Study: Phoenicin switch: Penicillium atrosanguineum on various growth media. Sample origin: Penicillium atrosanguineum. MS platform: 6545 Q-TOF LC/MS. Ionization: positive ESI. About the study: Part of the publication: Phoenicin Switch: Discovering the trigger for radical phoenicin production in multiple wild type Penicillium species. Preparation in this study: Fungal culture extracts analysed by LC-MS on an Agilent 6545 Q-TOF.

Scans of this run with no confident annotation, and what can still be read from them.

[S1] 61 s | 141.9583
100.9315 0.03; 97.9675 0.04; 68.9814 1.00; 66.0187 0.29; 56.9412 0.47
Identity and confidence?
Reads as inorganic or metal-containing ion. Confidence 0.80.

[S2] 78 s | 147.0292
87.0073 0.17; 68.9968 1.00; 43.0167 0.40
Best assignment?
[M+H]+ of C5H6O5; best candidate, uncertain: Acetonedicarboxylic acid, O=C(O)CC(=O)CC(=O)O. Confidence 0.63.
Candidates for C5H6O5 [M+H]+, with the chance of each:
63% Acetonedicarboxylic acid, O=C(O)CC(=O)CC(=O)O
3% 2-hydroxy-2-methyl-1,3-dioxane-4,6-dione, CC1(O)OC(=O)CC(=O)O1
34% not listed
Assigned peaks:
m/z 87.0073 C3H3O3+ loss of C2H4O2
m/z 68.9968 C3HO2+ loss of C2H6O3
m/z 43.0167 C2H3O+

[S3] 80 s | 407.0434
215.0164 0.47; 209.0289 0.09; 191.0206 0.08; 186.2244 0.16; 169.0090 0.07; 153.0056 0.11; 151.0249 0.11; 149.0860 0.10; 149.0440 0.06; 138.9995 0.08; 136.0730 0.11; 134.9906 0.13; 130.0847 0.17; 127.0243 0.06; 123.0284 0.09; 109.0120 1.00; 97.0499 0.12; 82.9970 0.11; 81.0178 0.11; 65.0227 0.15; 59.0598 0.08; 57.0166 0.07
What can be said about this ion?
Small ions: 97.0499 C3H5N4+, 59.0598 C2H7N2+.

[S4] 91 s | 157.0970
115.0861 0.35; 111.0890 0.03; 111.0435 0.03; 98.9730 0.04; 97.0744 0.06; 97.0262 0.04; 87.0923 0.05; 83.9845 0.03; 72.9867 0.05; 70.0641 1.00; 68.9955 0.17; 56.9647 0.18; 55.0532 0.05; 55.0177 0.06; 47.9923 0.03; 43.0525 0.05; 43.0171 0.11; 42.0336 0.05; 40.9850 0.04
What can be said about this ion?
C7H13N2O2+; most likely C7H12N2O2 as [M+H]+. No structure assigned. Confidence 0.87.
Candidates, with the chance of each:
26% CC(=O)NC1CCCNC1=O as [M+H]+
5% N-(1-formylpyrrolidin-2-yl)acetamide, CC(=O)NC1CCCN1C=O as [M+H]+
3% N-Alpha-Acetyl-Ornithine, CC(=O)NC(CCCN)C(=O)O as [M+H-H2O]+
66% not listed
Assigned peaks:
m/z 115.0861 C5H11N2O+ loss of C2H2O
m/z 87.0923 C4H11N2+ loss of C3H2O2
m/z 70.0641 C4H8N+ loss of C3H5NO2
m/z 55.0532 C4H7+
m/z 55.0177 C3H3O+
m/z 43.0171 C2H3O+
m/z 42.0336 C2H4N+

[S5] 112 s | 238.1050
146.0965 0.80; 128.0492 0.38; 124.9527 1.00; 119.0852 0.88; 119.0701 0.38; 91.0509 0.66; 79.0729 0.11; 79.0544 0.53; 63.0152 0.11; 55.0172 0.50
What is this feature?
Tentative composition C12H16NO4+. This scan alone may not settle the call. Confidence 0.75.
Assigned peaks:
m/z 146.0965 C10H12N+ loss of C2H4O4
m/z 128.0492 C9H6N+
m/z 119.0852 C9H11+
m/z 119.0701 C5H11O3+
m/z 79.0544 C6H7+
m/z 55.0172 C3H3O+

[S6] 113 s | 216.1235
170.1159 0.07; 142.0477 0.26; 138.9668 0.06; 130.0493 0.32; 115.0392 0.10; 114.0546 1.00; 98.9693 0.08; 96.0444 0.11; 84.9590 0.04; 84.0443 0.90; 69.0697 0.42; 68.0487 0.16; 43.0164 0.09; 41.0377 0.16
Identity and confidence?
[M+H]+ of C10H17NO4; best candidate, uncertain: CC(C)(O)CCN1C(=O)CCC1C(=O)O. Confidence 0.67.
Candidates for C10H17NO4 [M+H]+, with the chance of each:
67% CC(C)(O)CCN1C(=O)CCC1C(=O)O
3% COCC(C)CN1C(=O)CCC1C(=O)O
30% not listed
Assigned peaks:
m/z 130.0493 C5H8NO3+ loss of C5H10O
m/z 115.0392 C5H7O3+
m/z 114.0546 C5H8NO2+
m/z 96.0444 C5H6NO+
m/z 84.0443 C4H6NO+
m/z 69.0697 C5H9+
m/z 68.0487 C4H6N+
m/z 41.0377 C3H5+

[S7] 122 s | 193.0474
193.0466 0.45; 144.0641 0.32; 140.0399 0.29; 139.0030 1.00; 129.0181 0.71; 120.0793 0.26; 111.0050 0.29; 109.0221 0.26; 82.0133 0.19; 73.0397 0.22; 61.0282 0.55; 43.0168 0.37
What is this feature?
Small ions: 73.0397 C2H5N2O+, 61.0282 C2H5O2+, 43.0168 C2H3O+.

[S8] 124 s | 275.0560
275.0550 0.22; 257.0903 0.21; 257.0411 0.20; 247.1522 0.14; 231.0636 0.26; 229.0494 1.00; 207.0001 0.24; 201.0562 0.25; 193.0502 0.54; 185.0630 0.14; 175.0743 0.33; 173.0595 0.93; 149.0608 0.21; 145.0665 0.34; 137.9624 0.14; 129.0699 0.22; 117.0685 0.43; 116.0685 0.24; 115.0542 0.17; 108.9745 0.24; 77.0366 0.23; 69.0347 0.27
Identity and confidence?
Tentative composition C14H11O6+. This ion alone may not settle the call.

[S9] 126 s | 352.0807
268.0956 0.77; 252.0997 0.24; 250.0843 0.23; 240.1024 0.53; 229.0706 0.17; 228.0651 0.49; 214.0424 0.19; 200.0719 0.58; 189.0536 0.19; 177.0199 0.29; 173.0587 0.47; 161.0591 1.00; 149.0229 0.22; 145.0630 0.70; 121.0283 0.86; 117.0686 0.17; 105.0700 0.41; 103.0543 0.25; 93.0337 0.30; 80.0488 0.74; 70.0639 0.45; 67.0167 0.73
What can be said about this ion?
Tentative composition C19H14NO6+. This scan alone may not settle the call. Confidence 0.72.
Assigned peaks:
m/z 268.0956 C16H14NO3+ loss of C3O3
m/z 250.0843 C16H12NO2+
m/z 228.0651 C13H10NO3+
m/z 189.0536 C11H9O3+
m/z 173.0587 C11H9O2+
m/z 161.0591 C10H9O2+
m/z 149.0229 C8H5O3+
m/z 121.0283 C7H5O2+
m/z 117.0686 C9H9+
m/z 103.0543 C8H7+
m/z 93.0337 C6H5O+
m/z 80.0488 C5H6N+
m/z 67.0167 C4H3O+

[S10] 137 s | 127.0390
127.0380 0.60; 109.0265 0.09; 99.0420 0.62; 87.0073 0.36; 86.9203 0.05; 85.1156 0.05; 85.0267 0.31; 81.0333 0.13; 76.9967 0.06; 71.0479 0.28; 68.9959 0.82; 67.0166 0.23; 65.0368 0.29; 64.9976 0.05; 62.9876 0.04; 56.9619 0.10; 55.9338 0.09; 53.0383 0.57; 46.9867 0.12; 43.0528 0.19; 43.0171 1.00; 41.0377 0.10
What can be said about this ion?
Composition C6H7O3+; not identified further. This scan alone may not settle the call. Confidence 0.97.
Assigned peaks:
m/z 127.0380 C6H7O3+ (precursor)
m/z 87.0073 C3H3O3+ loss of C3H4
m/z 81.0333 C5H5O+ loss of CH2O2
m/z 68.9959 C3HO2+ loss of C3H6O
m/z 67.0166 C4H3O+ loss of C2H4O2
m/z 53.0383 C4H5+ loss of C2H2O3
m/z 43.0171 C2H3O+ loss of C4H4O2
m/z 41.0377 C3H5+ loss of C3H2O3

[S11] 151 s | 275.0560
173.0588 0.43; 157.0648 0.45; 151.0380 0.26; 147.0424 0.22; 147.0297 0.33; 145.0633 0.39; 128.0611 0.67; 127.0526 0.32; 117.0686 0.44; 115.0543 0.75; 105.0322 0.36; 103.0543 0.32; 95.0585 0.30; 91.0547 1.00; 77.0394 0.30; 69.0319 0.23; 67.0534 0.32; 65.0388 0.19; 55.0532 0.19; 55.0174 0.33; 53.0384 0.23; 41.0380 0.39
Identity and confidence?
Tentative composition C14H11O6+. Confidence 0.74.
Assigned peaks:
m/z 173.0588 C11H9O2+
m/z 157.0648 C11H9O+
m/z 151.0380 C8H7O3+
m/z 128.0611 C10H8+•
m/z 115.0543 C9H7+
m/z 103.0543 C8H7+
m/z 91.0547 C7H7+
m/z 77.0394 C6H5+
m/z 65.0388 C5H5+
m/z 55.0174 C3H3O+
m/z 53.0384 C4H5+
m/z 41.0380 C3H5+

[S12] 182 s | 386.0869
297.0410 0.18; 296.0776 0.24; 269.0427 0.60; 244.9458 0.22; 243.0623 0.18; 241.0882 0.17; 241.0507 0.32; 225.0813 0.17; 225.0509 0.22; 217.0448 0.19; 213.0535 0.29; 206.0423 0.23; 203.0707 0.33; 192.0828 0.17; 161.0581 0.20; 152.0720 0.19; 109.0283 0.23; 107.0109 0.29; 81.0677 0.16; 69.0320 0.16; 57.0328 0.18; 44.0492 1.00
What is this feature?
Tentative composition C19H16NO8+. Confidence 0.66.
Candidates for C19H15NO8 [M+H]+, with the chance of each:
10% O=C(O)CN(CC(=O)O)Cc1cc2c(c(O)c1O)C(=O)c1ccccc1C2=O
4% O=C(CCCOc1c2occc2cc2ccc(=O)oc12)ON1C(=O)CCC1=O
86% not listed
Assigned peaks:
m/z 269.0427 C15H9O5+
m/z 241.0507 C14H9O4+
m/z 213.0535 C13H9O3+
m/z 203.0707 C12H11O3+
m/z 109.0283 C6H5O2+
m/z 57.0328 C3H5O+
m/z 44.0492 C2H6N+

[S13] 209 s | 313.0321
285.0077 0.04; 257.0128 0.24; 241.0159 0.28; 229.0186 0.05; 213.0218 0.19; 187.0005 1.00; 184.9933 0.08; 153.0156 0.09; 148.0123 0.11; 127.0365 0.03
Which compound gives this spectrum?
Tentative composition C14H10NaO7+. This scan alone may not settle the call. Confidence 0.78.
Candidates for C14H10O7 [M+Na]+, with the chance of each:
8% O=C(OCc1cc(=O)c(O)co1)c1ccc2c(c1)OCO2
5% (2-methyl-4-oxopyran-3-yl) 2-carboxyoxybenzoate, Cc1occc(=O)c1OC(=O)c1ccccc1OC(=O)O
87% not listed
Assigned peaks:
m/z 148.0123 C6H5NaO3+•

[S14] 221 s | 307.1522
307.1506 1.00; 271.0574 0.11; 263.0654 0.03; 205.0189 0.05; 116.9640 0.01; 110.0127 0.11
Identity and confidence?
Composition C15H24NaO5+; not identified further. This ion alone may not settle the call.

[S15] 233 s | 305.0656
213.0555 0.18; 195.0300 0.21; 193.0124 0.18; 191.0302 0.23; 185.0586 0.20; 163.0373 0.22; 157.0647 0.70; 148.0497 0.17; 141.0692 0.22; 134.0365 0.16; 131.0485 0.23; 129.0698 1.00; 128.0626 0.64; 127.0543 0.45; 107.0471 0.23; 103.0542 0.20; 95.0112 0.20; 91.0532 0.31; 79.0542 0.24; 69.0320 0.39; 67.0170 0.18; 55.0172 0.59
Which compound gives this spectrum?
Tentative composition C15H13O7+. Confidence 0.53.
Assigned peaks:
m/z 213.0555 C13H9O3+ loss of C2H4O4
m/z 193.0124 C9H5O5+
m/z 185.0586 C12H9O2+
m/z 157.0647 C11H9O+
m/z 141.0692 C11H9+
m/z 134.0365 C8H6O2+•
m/z 131.0485 C9H7O+
m/z 129.0698 C10H9+
m/z 128.0626 C10H8+•
m/z 127.0543 C10H7+
m/z 103.0542 C8H7+
m/z 91.0532 C7H7+
m/z 79.0542 C6H7+
m/z 67.0170 C4H3O+
m/z 55.0172 C3H3O+

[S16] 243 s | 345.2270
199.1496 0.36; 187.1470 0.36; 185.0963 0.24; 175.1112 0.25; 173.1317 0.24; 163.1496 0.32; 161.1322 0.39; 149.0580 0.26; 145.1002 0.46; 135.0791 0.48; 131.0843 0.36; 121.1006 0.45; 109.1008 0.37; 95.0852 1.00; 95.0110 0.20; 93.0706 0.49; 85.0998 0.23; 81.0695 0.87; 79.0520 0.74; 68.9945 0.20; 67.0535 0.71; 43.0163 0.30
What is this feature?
C18H33O6+; most likely C18H32O6 as [M+H]+. No structure assigned. This scan alone may not settle the call. Confidence 0.71.
Candidates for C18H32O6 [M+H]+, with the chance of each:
12% delta10-13-PhytoF, CCC1OC(C(O)C=CC(O)CCCCCCCC(=O)O)CC1O
10% FA 18:2+4O, CCC(O)C1CC(O)C(C=CC(O)CCCCCCCC(=O)O)O1
9% delta14-9-PhytoF, CCC(O)C=CC(O)C1CC(O)C(CCCCCCCC(=O)O)O1
69% not listed
Assigned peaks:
m/z 187.1470 C14H19+
m/z 185.0963 C13H13O+
m/z 175.1112 C12H15O+
m/z 173.1317 C13H17+
m/z 161.1322 C12H17+
m/z 145.1002 C11H13+
m/z 131.0843 C10H11+
m/z 121.1006 C9H13+
m/z 109.1008 C8H13+
m/z 95.0852 C7H11+
m/z 93.0706 C7H9+
m/z 81.0695 C6H9+
m/z 67.0535 C5H7+

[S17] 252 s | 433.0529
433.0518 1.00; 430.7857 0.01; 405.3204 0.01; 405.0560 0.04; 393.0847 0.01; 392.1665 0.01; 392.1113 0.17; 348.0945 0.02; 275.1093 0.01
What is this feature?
Composition C21H14NaO9+; not identified further. This ion alone may not settle the call.

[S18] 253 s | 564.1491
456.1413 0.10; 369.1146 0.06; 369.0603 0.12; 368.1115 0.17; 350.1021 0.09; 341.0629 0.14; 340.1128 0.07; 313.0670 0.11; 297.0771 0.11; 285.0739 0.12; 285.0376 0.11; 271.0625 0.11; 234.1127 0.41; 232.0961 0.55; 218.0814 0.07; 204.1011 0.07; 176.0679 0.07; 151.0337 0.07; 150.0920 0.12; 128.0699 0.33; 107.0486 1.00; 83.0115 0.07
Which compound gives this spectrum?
Small ions: 150.0920 C9H12NO+. Formula candidates: C29H26NO11+, score 0.24.

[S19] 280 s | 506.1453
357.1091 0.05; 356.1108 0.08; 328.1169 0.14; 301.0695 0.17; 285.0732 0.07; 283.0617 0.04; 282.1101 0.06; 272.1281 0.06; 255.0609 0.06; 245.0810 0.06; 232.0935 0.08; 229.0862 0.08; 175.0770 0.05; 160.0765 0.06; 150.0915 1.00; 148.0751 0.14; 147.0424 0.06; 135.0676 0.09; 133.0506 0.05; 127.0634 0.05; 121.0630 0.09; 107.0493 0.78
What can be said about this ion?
Small ions: 150.0915 C9H12NO+, 107.0493 C7H7O+.

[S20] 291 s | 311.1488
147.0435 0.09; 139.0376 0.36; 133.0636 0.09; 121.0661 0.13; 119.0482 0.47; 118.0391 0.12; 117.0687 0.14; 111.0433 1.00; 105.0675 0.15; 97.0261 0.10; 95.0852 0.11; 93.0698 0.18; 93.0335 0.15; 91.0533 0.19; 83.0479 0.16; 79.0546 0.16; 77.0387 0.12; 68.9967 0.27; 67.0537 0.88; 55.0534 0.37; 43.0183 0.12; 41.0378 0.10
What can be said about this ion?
C16H23O6+; most likely C16H22O6 as [M+H]+. No structure assigned. Confidence 0.78.
Assigned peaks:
m/z 147.0435 C9H7O2+
m/z 133.0636 C9H9O+
m/z 119.0482 C8H7O+
m/z 117.0687 C9H9+
m/z 111.0433 C6H7O2+
m/z 95.0852 C7H11+
m/z 93.0698 C7H9+
m/z 93.0335 C6H5O+
m/z 91.0533 C7H7+
m/z 83.0479 C5H7O+
m/z 79.0546 C6H7+
m/z 77.0387 C6H5+
m/z 68.9967 C3HO2+
m/z 67.0537 C5H7+
m/z 55.0534 C4H7+
m/z 43.0183 C2H3O+
m/z 41.0378 C3H5+

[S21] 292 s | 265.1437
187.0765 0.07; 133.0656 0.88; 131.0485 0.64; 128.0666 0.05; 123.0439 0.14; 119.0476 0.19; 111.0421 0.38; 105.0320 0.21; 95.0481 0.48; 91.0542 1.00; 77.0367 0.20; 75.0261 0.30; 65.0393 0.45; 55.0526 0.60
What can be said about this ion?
C15H21O4+; most likely C15H20O4 as [M+H]+. No structure assigned. Confidence 0.89.
Assigned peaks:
m/z 133.0656 C9H9O+
m/z 131.0485 C9H7O+
m/z 123.0439 C7H7O2+
m/z 95.0481 C6H7O+
m/z 91.0542 C7H7+
m/z 65.0393 C5H5+

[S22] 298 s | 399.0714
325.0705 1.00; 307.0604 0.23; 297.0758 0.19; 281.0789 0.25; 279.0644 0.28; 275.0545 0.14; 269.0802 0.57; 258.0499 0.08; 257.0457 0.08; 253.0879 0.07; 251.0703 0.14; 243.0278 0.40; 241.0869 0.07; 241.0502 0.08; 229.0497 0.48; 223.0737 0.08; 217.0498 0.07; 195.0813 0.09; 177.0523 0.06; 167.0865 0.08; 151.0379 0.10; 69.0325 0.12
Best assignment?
C20H15O9+; most likely C20H14O9 as [M+H]+. No structure assigned. Confidence 0.76.
Assigned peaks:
m/z 325.0705 C18H13O6+ loss of C2H2O3
m/z 307.0604 C18H11O5+ loss of C2H4O4
m/z 297.0758 C17H13O5+
m/z 281.0789 C17H13O4+
m/z 279.0644 C17H11O4+
m/z 275.0545 C14H11O6+
m/z 269.0802 C16H13O4+
m/z 257.0457 C14H9O5+
m/z 251.0703 C16H11O3+
m/z 243.0278 C13H7O5+
m/z 241.0502 C14H9O4+
m/z 229.0497 C13H9O4+
m/z 223.0737 C15H11O2+
m/z 217.0498 C12H9O4+
m/z 195.0813 C14H11O+
m/z 151.0379 C8H7O3+
m/z 69.0325 C4H5O+
